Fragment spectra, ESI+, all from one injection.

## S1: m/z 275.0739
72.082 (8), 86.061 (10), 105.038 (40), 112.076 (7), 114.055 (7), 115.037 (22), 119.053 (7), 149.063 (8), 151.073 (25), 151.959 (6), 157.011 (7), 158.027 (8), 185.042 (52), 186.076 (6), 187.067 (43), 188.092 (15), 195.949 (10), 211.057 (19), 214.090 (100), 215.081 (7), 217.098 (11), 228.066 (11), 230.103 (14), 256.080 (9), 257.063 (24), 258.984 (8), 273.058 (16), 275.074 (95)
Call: Ion formula C9H16NaO8+; adduct and structure open. A better scan would help confirm this. It comes off at 97 s.

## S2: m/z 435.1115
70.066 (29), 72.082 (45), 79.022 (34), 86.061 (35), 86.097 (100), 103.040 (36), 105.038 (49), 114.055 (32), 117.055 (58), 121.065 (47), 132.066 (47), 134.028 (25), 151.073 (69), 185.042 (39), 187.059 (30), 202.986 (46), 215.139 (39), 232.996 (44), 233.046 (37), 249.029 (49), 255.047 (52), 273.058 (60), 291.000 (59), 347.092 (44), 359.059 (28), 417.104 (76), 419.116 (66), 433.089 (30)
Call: Neutral losses: H2O to 417.104. By mass alone: 132.066 C5H10NO3+, 121.065 C8H9O+, 117.055 C5H9O3+, 114.055 C5H8NO2+, 103.040 C4H7O3+, 86.097 C5H12N+, 86.061 C4H8NO+, 72.082 C4H10N+. Possible markers: 86.097 (leucine or isoleucine immonium). No confident formula. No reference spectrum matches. It comes off at 99 s.

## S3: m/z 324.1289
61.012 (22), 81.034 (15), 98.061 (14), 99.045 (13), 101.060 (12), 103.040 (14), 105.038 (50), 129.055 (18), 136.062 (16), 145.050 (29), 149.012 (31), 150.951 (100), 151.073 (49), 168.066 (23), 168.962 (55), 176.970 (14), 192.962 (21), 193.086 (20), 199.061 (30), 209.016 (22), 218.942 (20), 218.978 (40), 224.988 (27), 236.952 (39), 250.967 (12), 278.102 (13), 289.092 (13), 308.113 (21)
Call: Ion formula probably C12H22NO9+. Another ion of the same compound would help confirm this. Some main peaks are unassigned, so the spectrum may be mixed. It comes off at 98 s.

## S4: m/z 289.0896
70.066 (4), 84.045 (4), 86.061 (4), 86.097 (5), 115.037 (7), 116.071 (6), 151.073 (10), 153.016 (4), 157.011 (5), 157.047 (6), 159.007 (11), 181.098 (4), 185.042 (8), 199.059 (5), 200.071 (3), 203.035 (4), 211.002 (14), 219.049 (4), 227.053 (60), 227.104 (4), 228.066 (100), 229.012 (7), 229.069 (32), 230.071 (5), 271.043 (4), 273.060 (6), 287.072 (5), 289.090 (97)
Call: Ion formula probably C10H18NaO8+. A better scan would help confirm this. It comes off at 96 s.

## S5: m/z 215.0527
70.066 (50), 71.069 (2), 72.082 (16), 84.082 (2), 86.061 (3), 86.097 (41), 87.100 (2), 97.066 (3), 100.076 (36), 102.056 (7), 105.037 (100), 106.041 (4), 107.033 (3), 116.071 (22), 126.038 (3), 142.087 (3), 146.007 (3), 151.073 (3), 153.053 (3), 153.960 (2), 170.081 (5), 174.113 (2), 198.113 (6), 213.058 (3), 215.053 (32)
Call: No confident formula. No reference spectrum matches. It comes off at 98 s.

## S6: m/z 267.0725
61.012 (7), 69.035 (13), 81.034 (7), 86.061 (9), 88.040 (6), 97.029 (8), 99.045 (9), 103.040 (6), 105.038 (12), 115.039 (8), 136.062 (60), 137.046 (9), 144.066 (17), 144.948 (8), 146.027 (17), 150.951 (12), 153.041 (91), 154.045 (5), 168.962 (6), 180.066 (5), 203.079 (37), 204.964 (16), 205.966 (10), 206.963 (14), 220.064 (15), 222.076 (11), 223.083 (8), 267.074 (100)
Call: By mass alone: 144.066 C6H10NO3+, 137.046 C5H5N4O+, 136.062 C5H6N5+, 115.039 C5H7O3+, 103.040 C4H7O3+, 99.045 C5H7O2+, 97.029 C5H5O2+, 88.040 C3H6NO2+, 86.061 C4H8NO+. Possible markers: 136.062 (protonated adenine). No confident formula. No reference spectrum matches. It comes off at 97 s.

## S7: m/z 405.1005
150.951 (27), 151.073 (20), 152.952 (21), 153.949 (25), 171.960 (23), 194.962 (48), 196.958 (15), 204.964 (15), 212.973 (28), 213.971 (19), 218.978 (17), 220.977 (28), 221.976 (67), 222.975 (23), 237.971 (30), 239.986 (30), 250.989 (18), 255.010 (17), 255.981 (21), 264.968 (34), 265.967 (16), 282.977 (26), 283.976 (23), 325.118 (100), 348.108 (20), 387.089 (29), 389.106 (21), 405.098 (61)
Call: Likely iron adduct ion: FeC14H27N3O5S+. It comes off at 97 s.

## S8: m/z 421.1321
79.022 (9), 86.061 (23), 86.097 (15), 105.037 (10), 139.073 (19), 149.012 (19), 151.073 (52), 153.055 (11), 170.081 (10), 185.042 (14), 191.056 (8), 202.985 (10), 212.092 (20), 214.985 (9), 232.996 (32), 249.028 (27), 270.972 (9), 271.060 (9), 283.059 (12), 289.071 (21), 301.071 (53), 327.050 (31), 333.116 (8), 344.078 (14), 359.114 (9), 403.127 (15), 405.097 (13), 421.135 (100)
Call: By mass alone: 86.097 C5H12N+, 86.061 C4H8NO+. Possible markers: 86.097 (leucine or isoleucine immonium). No confident formula. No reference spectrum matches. It comes off at 99 s.

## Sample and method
Species: Fusarium fujikuroi
Instrument: Q Exactive
Treatment: conditioned medium of R. solanacearum GMI1000 (ralsolamycin producer)
Medium: high-nitrogen ICI medium (60 mM NH4NO3)
Material: culture extract
Dataset: Fusarium
Tags: Co-Culture 10% ICI 100% ICI
